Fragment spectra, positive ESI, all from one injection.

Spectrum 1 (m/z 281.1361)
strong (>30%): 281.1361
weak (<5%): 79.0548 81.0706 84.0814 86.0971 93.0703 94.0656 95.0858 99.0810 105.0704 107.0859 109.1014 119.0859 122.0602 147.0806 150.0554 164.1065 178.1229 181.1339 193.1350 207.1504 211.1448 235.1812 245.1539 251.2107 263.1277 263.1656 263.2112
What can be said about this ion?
Small ions: 122.0602 C7H8NO+, 119.0859 C9H11+, 109.1014 C8H13+, 107.0859 C8H11+, 105.0704 C8H9+, 99.0810 C6H11O+, 95.0858 C7H11+, 94.0656 C6H8N+, 93.0703 C7H9+, 86.0971 C5H12N+, 84.0814 C5H10N+, 81.0706 C6H9+, 79.0548 C6H7+. Possible markers: 84.0814 (lysine or pipecolate immonium). No confident formula. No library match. Retention time: 5.0 min.

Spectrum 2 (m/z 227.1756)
strong (>30%): 86.0971 [C5H12N+ loss of C7H11NO2] 182.1541 [C11H20NO+ loss of CH3NO] 227.1759 [C12H23N2O2+ precursor]
medium (5-30%): 83.0610 [C4H7N2+ loss of C8H16O2] 90.9773 114.0918 [C6H12NO+ loss of C6H11NO] 139.1230 [C8H15N2+ loss of C4H8O2] 153.1387 [C9H17N2+ loss of C3H6O2] 154.1591 [C10H20N+ loss of C2H3NO2] 156.1259 157.1337 [C8H17N2O+ loss of C4H6O] 166.1468 199.1807 [C11H23N2O+ loss of CO] 209.2014
weak (<5%): 81.0705 95.0862 98.0970 [C6H12N+ loss of C6H11NO2] 99.0558 122.0965 124.1123 [C8H14N+ loss of C4H9NO2] 135.1167 140.1306 141.1389 163.1118 167.0706 191.1068
What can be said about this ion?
Ion C12H23N2O2+, likely [M+H]+ of C12H22N2O2; structure open. Likely class: Carboxylic acids and derivatives. Retention time: 5.0 min.
Ranked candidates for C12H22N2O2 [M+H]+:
0.44 Cyclo(L-leucyl-leucyl), CC(C)CC1NC(=O)C(CC(C)C)NC1=O
0.10 Cyclo-(Leu-Ile), CCC(C)C1N=C(O)C(CC(C)C)N=C1O
0.06 cyclo(L-isoleucyl-isoleucyl), CCC(C)C1NC(=O)C(C(C)CC)NC1=O
0.40 other

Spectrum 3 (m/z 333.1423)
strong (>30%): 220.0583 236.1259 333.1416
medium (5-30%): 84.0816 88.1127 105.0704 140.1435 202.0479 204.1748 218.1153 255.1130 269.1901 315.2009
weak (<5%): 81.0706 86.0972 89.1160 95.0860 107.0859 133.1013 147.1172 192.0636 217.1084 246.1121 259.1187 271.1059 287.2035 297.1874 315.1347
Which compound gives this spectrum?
Small ions: 140.1435 C9H18N+, 105.0704 C8H9+, 95.0860 C7H11+, 88.1127 C5H14N+, 86.0972 C5H12N+, 84.0816 C5H10N+. Ranked ion formulas (unconfirmed): C15H22N2NaO5+ (score 0.15, explains 82%). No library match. Retention time: 5.0 min.

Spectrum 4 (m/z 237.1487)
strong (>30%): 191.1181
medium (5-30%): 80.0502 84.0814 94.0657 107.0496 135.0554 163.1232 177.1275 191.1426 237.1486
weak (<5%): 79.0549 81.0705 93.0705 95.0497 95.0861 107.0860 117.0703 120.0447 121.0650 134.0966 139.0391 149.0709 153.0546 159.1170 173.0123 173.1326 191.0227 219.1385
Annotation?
Neutral losses: C2H4O2 to 177.1275. Small ions: 163.1232 C10H15N2+, 107.0496 C7H7O+, 84.0814 C5H10N+. Possible markers: 84.0814 (lysine or pipecolate immonium). No confident formula. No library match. Retention time: 5.0 min.

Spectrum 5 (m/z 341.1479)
strong (>30%): 217.0711 [C10H12NNaO3+•] 341.1476 [C17H22N2NaO4+ precursor]
medium (5-30%): 86.0970 [C5H12N+] 134.0966 [C9H12N+] 178.0866 [C10H12NO2+ loss of C7H10NNaO2] 182.0816 [C9H12NO3+ loss of C8H10NNaO] 300.0607 318.0714
weak (<5%): 81.0706 [C6H9+] 84.0815 [C5H10N+] 93.0703 [C7H9+] 95.0860 [C7H11+] 105.0703 [C8H9+] 107.0860 [C8H11+] 121.1016 [C9H13+] 140.0709 [C7H10NO2+] 147.0656 [C6H11O4+ loss of C11H11N2Na] 164.0699 166.0860 [C9H12NO2+ loss of C8H10NNaO2] 182.1171 [C10H16NO2+ loss of C7H6NNaO2] 224.0923 [C11H14NO4+ loss of C6H8NNa] 272.0659 287.1648 295.1639 299.0584 305.1751 313.1504 323.1856
Annotation?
Tentative composition C17H22N2NaO4+. Retention time: 5.0 min.

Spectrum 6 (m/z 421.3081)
strong (>30%): 84.0802 [C5H10N+] 292.2273 [C18H30NO2+ loss of C6H11NO2] 421.3085 [C24H41N2O4+ precursor]
medium (5-30%): 130.0866 [C6H12NO2+] 243.0878 274.2168 [C18H28NO+ loss of C6H13NO3] 376.2853 [C23H38NO3+ loss of CH3NO] 378.1538 403.2244
weak (<5%): 81.0694 86.0957 [C5H12N+] 89.0413 93.0692 95.0848 105.0690 107.0846 109.1003 120.0796 123.0543 127.0745 146.0954 148.1108 162.0549 [C9H8NO2+] 179.1552 193.1562 259.1802 286.1668 304.1758
Which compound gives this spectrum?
Tentative composition C24H41N2O4+. Retention time: 5.0 min.

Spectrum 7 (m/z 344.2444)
strong (>30%): 308.2220 [C18H30NO3+ loss of 2 H2O] 308.2586 326.2690 344.2422 [C18H34NO5+ precursor]
medium (5-30%): 81.0706 [C6H9+] 86.0971 93.0704 [C7H9+] 95.0861 [C7H11+] 105.0703 [C8H9+] 107.0859 [C8H11+] 109.1017 [C8H13+] 121.1015 [C9H13+] 125.0963 [C8H13O+] 133.1015 [C10H13+] 149.1327 [C11H17+ loss of C7H17NO5] 151.1117 [C10H15O+ loss of C8H19NO4] 170.1181 [C9H16NO2+ loss of C9H18O3] 184.1331 [C10H18NO2+ loss of C8H16O3] 189.1118 [C9H17O4+ loss of C9H17NO] 229.0613 232.1553 [C11H22NO4+ loss of C7H12O] 241.1795 [C14H25O3+ loss of C4H9NO2] 257.0555 282.2430 [C17H32NO2+ loss of CH2O3] 290.2110 [C18H28NO2+ loss of 3 H2O] 291.1949 [C18H27O3+ loss of 2 H2O + NH3] 326.1953 326.2327 [C18H32NO4+ loss of H2O]
Which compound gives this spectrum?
Tentative composition C18H34NO5+. Another ion of the same compound would help confirm this. Retention time: 5.0 min.

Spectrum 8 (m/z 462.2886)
strong (>30%): 104.0533 [C4H10NS+] 133.0319 [C5H9O2S+] 150.0584 [C5H12NO2S+]
medium (5-30%): 102.0554 [C4H8NO2+] 125.0963 [C8H13O+]
weak (<5%): 97.1017 [C7H13+] 99.0809 189.1122 [C9H17O4+] 277.2162
Annotation?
Tentative composition C23H44NO6S+. Retention time: 5.0 min.

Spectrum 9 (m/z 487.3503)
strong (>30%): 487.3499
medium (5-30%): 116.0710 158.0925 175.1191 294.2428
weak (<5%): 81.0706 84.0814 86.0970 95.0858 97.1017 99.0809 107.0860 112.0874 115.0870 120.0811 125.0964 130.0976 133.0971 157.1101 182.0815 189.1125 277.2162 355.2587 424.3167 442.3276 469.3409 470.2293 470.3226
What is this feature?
Ranked ion formulas (unconfirmed): C24H47N4O6+ (score 0.54, explains 100%). Top candidate: [M+H]+ of C24H46N4O6. If C24H47N4O6+: assigned ions: 470.3226 C24H44N3O6+, 469.3409 C24H45N4O5+, 442.3276 C23H44N3O5+, 424.3167 C23H42N3O4+, 355.2587 C19H35N2O4+, 294.2428 C18H32NO2+, 277.2162 C18H29O2+, 189.1125 C9H17O4+, 182.0815 C9H12NO3+, 175.1191 C6H15N4O2+, 158.0925 C6H12N3O2+, 133.0971 C5H13N2O2+, 130.0976 C5H12N3O+, 125.0964 C8H13O+, 120.0811 C8H10N+, 116.0710 C5H10NO2+, 115.0870 C5H11N2O+, 112.0874 C5H10N3+, 107.0860 C8H11+, 99.0809 C6H11O+, 97.1017 C7H13+, 95.0858 C7H11+, 86.0970 C5H12N+, 84.0814 C5H10N+, 81.0706 C6H9+. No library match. Retention time: 5.1 min.

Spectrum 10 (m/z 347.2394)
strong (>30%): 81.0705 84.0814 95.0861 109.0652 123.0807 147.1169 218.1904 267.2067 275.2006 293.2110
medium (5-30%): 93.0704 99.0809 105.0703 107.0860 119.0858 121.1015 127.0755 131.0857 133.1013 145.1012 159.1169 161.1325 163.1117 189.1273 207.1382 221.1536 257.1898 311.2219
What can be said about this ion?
Small ions: 161.1325 C12H17+, 159.1169 C12H15+, 147.1169 C11H15+, 145.1012 C11H13+, 133.1013 C10H13+, 131.0857 C10H11+, 127.0755 C7H11O2+, 123.0807 C8H11O+, 121.1015 C9H13+, 119.0858 C9H11+, 109.0652 C7H9O+, 107.0860 C8H11+, 105.0703 C8H9+, 99.0809 C6H11O+, 95.0861 C7H11+, 93.0704 C7H9+, 84.0814 C5H10N+, 81.0705 C6H9+. Possible markers: 84.0814 (lysine or pipecolate immonium). No confident formula. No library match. Retention time: 5.1 min.

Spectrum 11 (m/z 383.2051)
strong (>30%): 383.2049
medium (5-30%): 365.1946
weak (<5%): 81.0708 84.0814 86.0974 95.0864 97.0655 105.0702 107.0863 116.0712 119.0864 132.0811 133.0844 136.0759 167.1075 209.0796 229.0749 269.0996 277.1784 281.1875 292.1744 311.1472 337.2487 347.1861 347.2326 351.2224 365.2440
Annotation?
Neutral losses: H2O to 365.1946. Small ions: 116.0712 C5H10NO2+, 105.0702 C8H9+, 86.0974 C5H12N+, 84.0814 C5H10N+. Ranked ion formulas (unconfirmed): C14H32N4O6P+ (score 0.12, explains 73%). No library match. Retention time: 5.1 min.

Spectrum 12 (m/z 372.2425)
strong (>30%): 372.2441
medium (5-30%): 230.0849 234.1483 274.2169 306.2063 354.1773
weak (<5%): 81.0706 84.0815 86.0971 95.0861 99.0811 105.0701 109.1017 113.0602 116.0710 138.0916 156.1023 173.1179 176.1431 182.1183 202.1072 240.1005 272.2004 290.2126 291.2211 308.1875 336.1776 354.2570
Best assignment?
Small ions: 156.1023 C8H14NO2+, 138.0916 C8H12NO+, 116.0710 C5H10NO2+, 113.0602 C6H9O2+, 109.1017 C8H13+, 105.0701 C8H9+, 99.0811 C6H11O+, 95.0861 C7H11+, 86.0971 C5H12N+, 84.0815 C5H10N+, 81.0706 C6H9+. Possible markers: 86.0971 (leucine or isoleucine immonium), 84.0815 (lysine or pipecolate immonium). No confident formula. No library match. Retention time: 5.1 min.

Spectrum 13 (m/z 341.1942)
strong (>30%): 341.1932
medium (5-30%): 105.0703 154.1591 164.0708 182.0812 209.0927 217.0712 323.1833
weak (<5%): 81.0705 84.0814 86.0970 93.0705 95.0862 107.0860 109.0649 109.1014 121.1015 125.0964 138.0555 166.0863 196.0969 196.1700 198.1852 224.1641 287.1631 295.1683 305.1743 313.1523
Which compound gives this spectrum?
Neutral losses: H2O to 323.1833, 2 H2O to 305.1743, 3 H2O to 287.1631. Small ions: 154.1591 C10H20N+, 138.0555 C7H8NO2+, 125.0964 C8H13O+, 121.1015 C9H13+, 109.1014 C8H13+, 107.0860 C8H11+, 105.0703 C8H9+, 95.0862 C7H11+, 93.0705 C7H9+, 86.0970 C5H12N+, 84.0814 C5H10N+, 81.0705 C6H9+. Possible markers: 86.0970 (leucine or isoleucine immonium), 84.0814 (lysine or pipecolate immonium). No confident formula. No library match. Retention time: 5.1 min.

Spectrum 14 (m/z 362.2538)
strong (>30%): 81.0706 [C6H9+] 93.0704 [C7H9+] 135.1170 [C10H15+] 195.1380 [C12H19O2+ loss of C6H17NO4] 273.1848 [C18H25O2+ loss of H11NO4] 291.1955 [C18H27O3+ loss of H9NO3] 309.2058 [C18H29O4+ loss of 2 H2O + NH3]
medium (5-30%): 79.0549 [C6H7+] 91.0548 [C7H7+] 95.0862 [C7H11+] 97.0653 [C6H9O+] 99.0809 [C6H11O+] 105.0703 [C8H9+] 107.0860 [C8H11+] 109.0652 [C7H9O+] 109.1016 [C8H13+] 119.0858 [C9H11+] 121.1014 [C9H13+] 123.0808 [C8H11O+] 125.0965 [C8H13O+] 131.0856 [C10H11+] 133.1015 [C10H13+] 137.0962 [C9H13O+] 147.1170 [C11H15+] 149.1326 [C11H17+] 173.1171 [C9H17O3+ loss of C9H19NO3] 189.1115 [C9H17O4+ loss of C9H19NO2] 223.1332
Annotation?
[M+NH4]+ of C18H32O6; a weak lead is delta14-9-PhytoF, CCC(O)C=CC(O)C1CC(O)C(CCCCCCCC(=O)O)O1 or something close to it. Retention time: 5.2 min.
Ranked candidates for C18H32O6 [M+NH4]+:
0.06 delta10-13-PhytoF, CCC1OC(C(O)C=CC(O)CCCCCCCC(=O)O)CC1O
0.06 delta14-10-PhytoF, CCC(O)C=CC1OC(C(O)CCCCCCCC(=O)O)CC1O
0.05 delta14-9-PhytoF, CCC(O)C=CC(O)C1CC(O)C(CCCCCCCC(=O)O)O1
0.04 FA 18:2+4O, CCC(O)C1CC(O)C(C=CC(O)CCCCCCCC(=O)O)O1
0.79 other

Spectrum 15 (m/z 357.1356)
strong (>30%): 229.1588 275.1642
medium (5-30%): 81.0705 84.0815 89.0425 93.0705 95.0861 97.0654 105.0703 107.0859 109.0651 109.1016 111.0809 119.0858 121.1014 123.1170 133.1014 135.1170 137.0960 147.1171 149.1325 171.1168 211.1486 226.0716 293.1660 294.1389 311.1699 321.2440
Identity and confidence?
Small ions: 171.1168 C13H15+, 149.1325 C11H17+, 147.1171 C11H15+, 135.1170 C10H15+, 133.1014 C10H13+, 123.1170 C9H15+, 121.1014 C9H13+, 119.0858 C9H11+, 111.0809 C7H11O+, 109.1016 C8H13+, 109.0651 C7H9O+, 107.0859 C8H11+, 105.0703 C8H9+, 97.0654 C6H9O+, 95.0861 C7H11+, 93.0705 C7H9+, 84.0815 C5H10N+, 81.0705 C6H9+. Possible markers: 84.0815 (lysine or pipecolate immonium). No confident formula. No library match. Retention time: 5.2 min.

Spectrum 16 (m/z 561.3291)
strong (>30%): 192.1020 [C11H14NO2+] 305.1860 [C17H25N2O3+] 333.1809 [C18H25N2O4+]
medium (5-30%): 86.0970 [C5H12N+] 116.0710 [C5H10NO2+] 146.0964 [C10H12N+] 229.1548 [C11H21N2O3+]
weak (<5%): 446.2653 [C24H36N3O5+ loss of C5H9NO2] 561.3287 [C29H45N4O7+ precursor]
What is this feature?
Tentative composition C29H45N4O7+. Retention time: 5.2 min.

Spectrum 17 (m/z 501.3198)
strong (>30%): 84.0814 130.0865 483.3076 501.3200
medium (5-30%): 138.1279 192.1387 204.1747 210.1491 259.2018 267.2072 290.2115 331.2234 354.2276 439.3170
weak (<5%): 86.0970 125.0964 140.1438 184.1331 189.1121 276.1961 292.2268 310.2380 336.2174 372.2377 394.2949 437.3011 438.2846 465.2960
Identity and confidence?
Small ions: 138.1279 C9H16N+, 130.0865 C6H12NO2+, 84.0814 C5H10N+. Possible markers: 84.0814 (lysine or pipecolate immonium). Ranked ion formulas (unconfirmed): C25H45N2O8+ (score 0.21, explains 100%). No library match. Retention time: 5.2 min.

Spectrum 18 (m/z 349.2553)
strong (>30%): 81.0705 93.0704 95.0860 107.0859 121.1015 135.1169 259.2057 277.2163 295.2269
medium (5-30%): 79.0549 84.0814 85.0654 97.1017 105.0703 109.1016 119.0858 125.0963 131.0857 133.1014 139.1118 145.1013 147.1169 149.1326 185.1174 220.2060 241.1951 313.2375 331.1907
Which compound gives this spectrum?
Small ions: 149.1326 C11H17+, 147.1169 C11H15+, 145.1013 C11H13+, 135.1169 C10H15+, 133.1014 C10H13+, 131.0857 C10H11+, 125.0963 C8H13O+, 121.1015 C9H13+, 119.0858 C9H11+, 109.1016 C8H13+, 107.0859 C8H11+, 105.0703 C8H9+, 97.1017 C7H13+, 95.0860 C7H11+, 93.0704 C7H9+, 85.0654 C5H9O+, 84.0814 C5H10N+, 81.0705 C6H9+, 79.0549 C6H7+. Possible markers: 84.0814 (lysine or pipecolate immonium). No confident formula. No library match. Retention time: 5.2 min.

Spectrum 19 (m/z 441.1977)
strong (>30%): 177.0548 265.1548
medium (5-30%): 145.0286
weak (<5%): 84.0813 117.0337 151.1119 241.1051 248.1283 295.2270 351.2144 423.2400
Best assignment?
Ranked ion formulas (unconfirmed): C19H29N4O8+ (score 0.08, explains 91%). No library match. Retention time: 5.3 min.

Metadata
Species: Mus musculus
Acquired on: Q Exactive
Preparation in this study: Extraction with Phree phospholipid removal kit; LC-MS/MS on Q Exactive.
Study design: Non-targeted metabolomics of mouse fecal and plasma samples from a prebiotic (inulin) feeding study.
Treatment: inulin prebiotic
Extract: Phree phospholipid removal kit
Material: feces
Dataset: Plasma and Fecal Samples
